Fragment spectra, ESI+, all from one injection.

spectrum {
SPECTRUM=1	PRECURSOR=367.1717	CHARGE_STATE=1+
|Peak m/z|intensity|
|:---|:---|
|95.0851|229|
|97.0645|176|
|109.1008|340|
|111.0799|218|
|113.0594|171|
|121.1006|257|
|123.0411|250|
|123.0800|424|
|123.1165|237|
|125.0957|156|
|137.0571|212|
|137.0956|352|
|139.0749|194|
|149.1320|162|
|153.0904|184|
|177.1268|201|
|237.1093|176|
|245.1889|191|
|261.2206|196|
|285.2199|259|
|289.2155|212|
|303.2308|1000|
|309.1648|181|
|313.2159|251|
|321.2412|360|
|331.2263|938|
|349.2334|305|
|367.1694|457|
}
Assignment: Ion formula probably C17H28NaO7+. Estimated probability 0.56. RT = 515 s

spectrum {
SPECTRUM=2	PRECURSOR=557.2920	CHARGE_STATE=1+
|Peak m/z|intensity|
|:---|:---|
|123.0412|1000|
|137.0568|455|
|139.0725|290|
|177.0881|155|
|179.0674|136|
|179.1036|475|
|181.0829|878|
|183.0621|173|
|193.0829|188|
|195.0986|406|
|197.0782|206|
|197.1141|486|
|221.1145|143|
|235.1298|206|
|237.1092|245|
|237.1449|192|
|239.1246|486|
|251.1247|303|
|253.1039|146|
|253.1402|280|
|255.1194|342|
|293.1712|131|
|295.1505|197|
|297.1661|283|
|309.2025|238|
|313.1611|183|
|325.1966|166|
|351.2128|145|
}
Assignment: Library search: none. Ranked ion formulas (unconfirmed): C26H46NaO11+, score 0.14. RT = 516 s

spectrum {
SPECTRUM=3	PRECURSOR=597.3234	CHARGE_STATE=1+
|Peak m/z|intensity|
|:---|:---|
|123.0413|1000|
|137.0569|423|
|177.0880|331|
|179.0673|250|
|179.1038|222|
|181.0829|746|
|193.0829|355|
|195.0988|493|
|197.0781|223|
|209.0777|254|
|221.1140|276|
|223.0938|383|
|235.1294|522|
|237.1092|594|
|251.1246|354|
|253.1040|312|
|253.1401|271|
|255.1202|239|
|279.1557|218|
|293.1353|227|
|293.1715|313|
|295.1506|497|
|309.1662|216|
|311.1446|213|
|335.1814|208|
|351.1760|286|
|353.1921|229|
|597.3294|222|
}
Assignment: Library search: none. Ranked ion formulas (unconfirmed): C29H50NaO11+, score 0.13. RT = 516 s

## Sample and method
Mass spectrometer: LTQ Orbitrap Elite
This injection: material: sea spray aerosol on filter; run type: standard
Dataset: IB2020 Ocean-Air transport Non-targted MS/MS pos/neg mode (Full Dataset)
